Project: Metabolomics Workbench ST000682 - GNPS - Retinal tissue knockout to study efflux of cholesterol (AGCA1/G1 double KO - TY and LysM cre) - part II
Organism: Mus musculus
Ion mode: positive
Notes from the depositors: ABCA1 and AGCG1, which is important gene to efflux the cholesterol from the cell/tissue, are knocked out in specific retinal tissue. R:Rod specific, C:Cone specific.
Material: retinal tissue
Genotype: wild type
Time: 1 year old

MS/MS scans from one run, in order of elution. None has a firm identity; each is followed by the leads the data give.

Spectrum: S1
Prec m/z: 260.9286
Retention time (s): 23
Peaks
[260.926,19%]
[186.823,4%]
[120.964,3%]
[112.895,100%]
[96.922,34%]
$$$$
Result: Reads as inorganic or metal-containing ion. Confidence 0.80.

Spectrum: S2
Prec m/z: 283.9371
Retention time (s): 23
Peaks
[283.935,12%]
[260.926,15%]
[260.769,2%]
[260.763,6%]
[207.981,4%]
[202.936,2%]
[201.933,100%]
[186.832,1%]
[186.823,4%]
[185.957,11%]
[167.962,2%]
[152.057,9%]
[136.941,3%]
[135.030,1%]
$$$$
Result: Reads as inorganic or metal-containing ion. Confidence 0.65.

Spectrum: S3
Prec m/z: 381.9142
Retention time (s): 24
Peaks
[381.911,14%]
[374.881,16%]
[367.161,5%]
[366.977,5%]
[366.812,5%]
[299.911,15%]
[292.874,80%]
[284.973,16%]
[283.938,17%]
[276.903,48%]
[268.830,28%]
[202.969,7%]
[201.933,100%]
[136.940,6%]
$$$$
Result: Reads as inorganic or metal-containing ion. Confidence 0.65.

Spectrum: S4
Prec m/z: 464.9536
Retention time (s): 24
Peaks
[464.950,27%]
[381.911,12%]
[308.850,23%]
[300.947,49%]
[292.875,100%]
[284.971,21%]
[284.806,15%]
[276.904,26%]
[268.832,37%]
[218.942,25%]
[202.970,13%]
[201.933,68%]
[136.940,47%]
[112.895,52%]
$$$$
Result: Reads as inorganic or metal-containing ion. Confidence 0.80.

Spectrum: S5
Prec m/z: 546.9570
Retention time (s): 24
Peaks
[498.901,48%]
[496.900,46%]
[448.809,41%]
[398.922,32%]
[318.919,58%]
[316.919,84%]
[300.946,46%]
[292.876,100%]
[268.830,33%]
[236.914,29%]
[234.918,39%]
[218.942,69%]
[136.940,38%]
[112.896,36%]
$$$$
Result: Reads as inorganic or metal-containing ion. Confidence 0.80.

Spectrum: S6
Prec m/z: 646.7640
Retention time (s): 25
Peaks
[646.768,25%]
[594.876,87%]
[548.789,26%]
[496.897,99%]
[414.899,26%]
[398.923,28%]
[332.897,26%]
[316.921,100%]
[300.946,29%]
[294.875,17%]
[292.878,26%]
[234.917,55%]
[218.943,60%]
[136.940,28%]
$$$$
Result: Reads as inorganic or metal-containing ion. Confidence 0.80.

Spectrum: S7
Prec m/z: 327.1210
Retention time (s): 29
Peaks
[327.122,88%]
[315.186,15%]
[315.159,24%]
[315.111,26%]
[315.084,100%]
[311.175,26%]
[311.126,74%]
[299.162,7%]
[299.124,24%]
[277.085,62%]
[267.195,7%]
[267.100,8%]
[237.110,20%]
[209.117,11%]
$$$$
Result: Best ion formula, uncertain: C17H20NaO5+. This scan alone may not settle the call.

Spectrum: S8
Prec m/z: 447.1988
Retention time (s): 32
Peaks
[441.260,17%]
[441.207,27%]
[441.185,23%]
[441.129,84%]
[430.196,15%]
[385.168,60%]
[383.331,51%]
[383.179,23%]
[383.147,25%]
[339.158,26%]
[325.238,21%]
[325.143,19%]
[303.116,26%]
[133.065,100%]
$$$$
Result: [M+Na]+ of C22H32O8; best candidate, uncertain: Didrovaltrate, CC(=O)OC1CC2C(COC(=O)CC(C)C)=COC(OC(=O)CC(C)C)C2C12CO2.
